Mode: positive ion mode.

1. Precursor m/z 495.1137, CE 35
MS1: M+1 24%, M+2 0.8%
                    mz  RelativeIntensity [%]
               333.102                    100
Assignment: Ion formula C22H23O13+; adduct and structure open. This scan alone may not settle the call. Retention time: 2190 s.

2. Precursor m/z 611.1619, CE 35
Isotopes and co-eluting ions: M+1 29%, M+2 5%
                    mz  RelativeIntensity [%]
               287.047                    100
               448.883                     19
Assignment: Ion formula C27H31O16+; adduct and structure open. This scan alone may not settle the call. Estimated probability 0.92. Retention time: 2081 s.
Structure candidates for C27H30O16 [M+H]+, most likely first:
  Cyanidin-3,5-di-O-glucoside, [O-]c1cc(-c2[o+]c3cc(O)cc(OC4OC(CO)C(O)C(O)C4O)c3cc2OC2OC(CO)C(O)C(O)C2O)ccc1O (0.30)
  Cyanidin-3-O-sophoroside, [O-]c1cc(-c2[o+]c3cc(O)cc(O)c3cc2OC2OC(CO)C(O)C(O)C2OC2OC(CO)C(O)C(O)C2O)ccc1O (0.04)
  Luteolin-7,3'-di-O-glucoside, O=c1cc(-c2ccc(O)c(OC3OC(CO)C(O)C(O)C3O)c2)oc2cc(OC3OC(CO)C(O)C(O)C3O)cc(O)c12 (0.03)
  not listed (0.63)

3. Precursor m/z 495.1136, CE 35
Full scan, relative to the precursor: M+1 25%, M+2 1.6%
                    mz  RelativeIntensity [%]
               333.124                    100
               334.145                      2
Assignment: Ion formula C22H23O13+; adduct and structure open. This scan alone may not settle the call. Much of the strong signal is not assigned to this ion. Retention time: 2177 s.

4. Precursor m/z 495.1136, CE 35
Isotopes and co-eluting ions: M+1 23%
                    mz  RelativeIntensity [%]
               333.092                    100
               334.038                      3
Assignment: Ion formula C22H23O13+; adduct and structure open. This scan alone may not settle the call. Much of the strong signal is not assigned to this ion. Retention time: 2179 s.

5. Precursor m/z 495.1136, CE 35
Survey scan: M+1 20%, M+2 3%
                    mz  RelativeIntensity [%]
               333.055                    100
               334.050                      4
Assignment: Ion formula C22H23O13+; adduct and structure open. This scan alone may not settle the call. Much of the strong signal is not assigned to this ion. Retention time: 2180 s.

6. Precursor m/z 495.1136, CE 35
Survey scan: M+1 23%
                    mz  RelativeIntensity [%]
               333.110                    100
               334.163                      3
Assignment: Ion C22H23O13+, likely [M+H]+ of C22H22O13; structure open. Likely class: Flavonoids. This scan alone may not settle the call. Estimated probability 0.89. Retention time: 2186 s.

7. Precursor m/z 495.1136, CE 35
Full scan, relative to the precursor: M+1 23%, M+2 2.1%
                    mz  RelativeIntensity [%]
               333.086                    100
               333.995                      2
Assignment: Ion formula C22H23O13+; adduct and structure open. This scan alone may not settle the call. Much of the strong signal is not assigned to this ion. Retention time: 2191 s.

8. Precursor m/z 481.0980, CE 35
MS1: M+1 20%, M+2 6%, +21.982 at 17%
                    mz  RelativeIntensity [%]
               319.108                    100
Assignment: Ion formula probably C21H21O13+. This scan alone may not settle the call. Much of the strong signal is not assigned to this ion. Retention time: 1875 s.

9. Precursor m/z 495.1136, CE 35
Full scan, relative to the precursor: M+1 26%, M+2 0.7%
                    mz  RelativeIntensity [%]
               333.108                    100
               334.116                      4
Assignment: Ion formula C22H23O13+; adduct and structure open. This scan alone may not settle the call. Much of the strong signal is not assigned to this ion. Retention time: 2192 s.

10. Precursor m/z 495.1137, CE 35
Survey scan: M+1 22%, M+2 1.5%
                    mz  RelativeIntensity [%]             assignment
               333.076                    100            C20H13O5+
               334.001                      2
Assignment: Ion C22H23O13+, likely [M+H]+ of C22H22O13; structure open. Likely class: Flavonoids. This scan alone may not settle the call. Estimated probability 0.89. Retention time: 2188 s.

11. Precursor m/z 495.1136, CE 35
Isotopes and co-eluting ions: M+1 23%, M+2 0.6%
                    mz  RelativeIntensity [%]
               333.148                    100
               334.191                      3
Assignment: Ion formula C22H23O13+; adduct and structure open. This scan alone may not settle the call. Much of the strong signal is not assigned to this ion. Retention time: 2178 s.

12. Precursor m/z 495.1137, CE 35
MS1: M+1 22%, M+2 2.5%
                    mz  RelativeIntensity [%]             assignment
               333.077                    100            C20H13O5+
               334.006                      2
Assignment: Ion C22H23O13+, likely [M+H]+ of C22H22O13; structure open. Likely class: Flavonoids. This scan alone may not settle the call. Estimated probability 0.89. Retention time: 2195 s.

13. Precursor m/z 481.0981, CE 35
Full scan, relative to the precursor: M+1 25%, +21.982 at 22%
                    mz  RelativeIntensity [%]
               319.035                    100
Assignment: Ion formula probably C21H21O13+. This scan alone may not settle the call. Much of the strong signal is not assigned to this ion. Retention time: 1876 s.

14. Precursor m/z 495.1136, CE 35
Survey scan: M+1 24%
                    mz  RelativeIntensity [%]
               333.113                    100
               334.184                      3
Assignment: Ion C22H23O13+, likely [M+H]+ of C22H22O13; structure open. Likely class: Flavonoids. This scan alone may not settle the call. Estimated probability 0.89. Retention time: 2189 s.

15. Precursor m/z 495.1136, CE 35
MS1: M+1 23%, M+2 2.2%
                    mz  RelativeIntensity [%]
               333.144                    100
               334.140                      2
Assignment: Ion formula C22H23O13+; adduct and structure open. This scan alone may not settle the call. Much of the strong signal is not assigned to this ion. Retention time: 2181 s.

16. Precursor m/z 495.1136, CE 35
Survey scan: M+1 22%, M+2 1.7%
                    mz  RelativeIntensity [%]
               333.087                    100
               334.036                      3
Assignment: Ion formula C22H23O13+; adduct and structure open. This scan alone may not settle the call. Much of the strong signal is not assigned to this ion. Retention time: 2182 s.

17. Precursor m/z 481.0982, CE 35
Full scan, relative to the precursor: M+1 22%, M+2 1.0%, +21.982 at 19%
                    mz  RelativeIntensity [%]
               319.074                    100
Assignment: Ion formula probably C21H21O13+. This scan alone may not settle the call. Much of the strong signal is not assigned to this ion. Retention time: 1871 s.

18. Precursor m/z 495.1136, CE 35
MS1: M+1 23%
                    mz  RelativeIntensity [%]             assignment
               333.096                    100            C17H17O7+
               334.061                      4
Assignment: Ion C22H23O13+, likely [M+H]+ of C22H22O13; structure open. Likely class: Flavonoids. This scan alone may not settle the call. Estimated probability 0.89. Retention time: 2185 s.

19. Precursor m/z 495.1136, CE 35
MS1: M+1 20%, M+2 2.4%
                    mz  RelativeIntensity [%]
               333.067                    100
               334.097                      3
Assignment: Ion C22H23O13+, likely [M+H]+ of C22H22O13; structure open. Retention time: 2187 s.

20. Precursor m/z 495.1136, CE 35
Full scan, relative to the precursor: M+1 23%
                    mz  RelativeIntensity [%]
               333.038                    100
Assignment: Ion C22H23O13+, likely [M+H]+ of C22H22O13; structure open. Likely class: Flavonoids. This scan alone may not settle the call. Estimated probability 0.89. Retention time: 2176 s.

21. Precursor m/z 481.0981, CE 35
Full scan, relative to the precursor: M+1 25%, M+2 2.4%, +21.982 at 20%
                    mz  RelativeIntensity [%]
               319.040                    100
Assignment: Ion formula probably C21H21O13+. This scan alone may not settle the call. Much of the strong signal is not assigned to this ion. Retention time: 1873 s.

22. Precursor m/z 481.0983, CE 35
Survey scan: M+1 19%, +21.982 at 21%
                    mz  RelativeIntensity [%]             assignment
               319.062                    100            C19H11O5+
Assignment: Tentatively Quercetagitrin, O=c1c(O)c(-c2ccc(O)c(O)c2)oc2cc(OC3OC(CO)C(O)C(O)C3O)c(O)c(O)c12 or a related isomer (C21H20O13, [M+H]+). Likely class: Flavonoids. This scan alone may not settle the call. Estimated probability 0.60. Retention time: 1874 s.
Structure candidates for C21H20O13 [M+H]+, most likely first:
  Gossypin, O=c1c(O)c(-c2ccc(O)c(O)c2)oc2c(OC3OC(CO)C(O)C(O)C3O)c(O)cc(O)c12 (0.16)
  Quercetagitrin, O=c1c(O)c(-c2ccc(O)c(O)c2)oc2cc(OC3OC(CO)C(O)C(O)C3O)c(O)c(O)c12 (0.03)
  not listed (0.81)

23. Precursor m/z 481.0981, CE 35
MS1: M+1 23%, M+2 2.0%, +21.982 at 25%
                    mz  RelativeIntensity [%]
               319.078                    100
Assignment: Ion formula probably C21H21O13+. This scan alone may not settle the call. Much of the strong signal is not assigned to this ion. Retention time: 1872 s.

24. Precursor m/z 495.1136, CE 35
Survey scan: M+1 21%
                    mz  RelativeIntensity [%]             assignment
               333.077                    100            C20H13O5+
               334.046                      3
Assignment: Ion C22H23O13+, likely [M+H]+ of C22H22O13; structure open. Likely class: Flavonoids. This scan alone may not settle the call. Estimated probability 0.89. Retention time: 2189 s.

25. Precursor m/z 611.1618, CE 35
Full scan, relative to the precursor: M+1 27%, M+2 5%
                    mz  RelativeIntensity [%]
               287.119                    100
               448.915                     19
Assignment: Ion formula C27H31O16+; adduct and structure open. This scan alone may not settle the call. Much of the strong signal is not assigned to this ion. Retention time: 2082 s.

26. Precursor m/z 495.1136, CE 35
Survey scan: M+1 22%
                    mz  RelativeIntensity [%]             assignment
               333.081                    100           C13H17O10+
               334.121                      5
Assignment: Ion C22H23O13+, likely [M+H]+ of C22H22O13; structure open. Likely class: Flavonoids. This scan alone may not settle the call. Estimated probability 0.89. Retention time: 2183 s.

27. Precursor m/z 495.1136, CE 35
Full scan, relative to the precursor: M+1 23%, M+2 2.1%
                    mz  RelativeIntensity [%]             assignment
               333.130                    100            C18H21O6+
Assignment: Ion C22H23O13+, likely [M+H]+ of C22H22O13; structure open. Likely class: Flavonoids. This scan alone may not settle the call. Estimated probability 0.89. Retention time: 2194 s.

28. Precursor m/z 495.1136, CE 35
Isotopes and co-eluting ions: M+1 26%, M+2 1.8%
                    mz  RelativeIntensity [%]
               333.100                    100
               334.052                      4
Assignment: Ion formula C22H23O13+; adduct and structure open. This scan alone may not settle the call. Retention time: 2193 s.

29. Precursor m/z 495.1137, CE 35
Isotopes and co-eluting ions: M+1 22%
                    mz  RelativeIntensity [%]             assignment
               333.047                    100           C12H13O11+
               334.082                      3
Assignment: Ion C22H23O13+, likely [M+H]+ of C22H22O13; structure open. Likely class: Flavonoids. This scan alone may not settle the call. Estimated probability 0.89. Retention time: 2184 s.

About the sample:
Listed for the study as a whole: Lotus japonicus, blank sample
Mass spectrometer: LTQ-FT (Thermo Fisher Scientific)
Run details: organism: Lotus japonicus; ecotype: MG-20; tissue: flower
Dataset: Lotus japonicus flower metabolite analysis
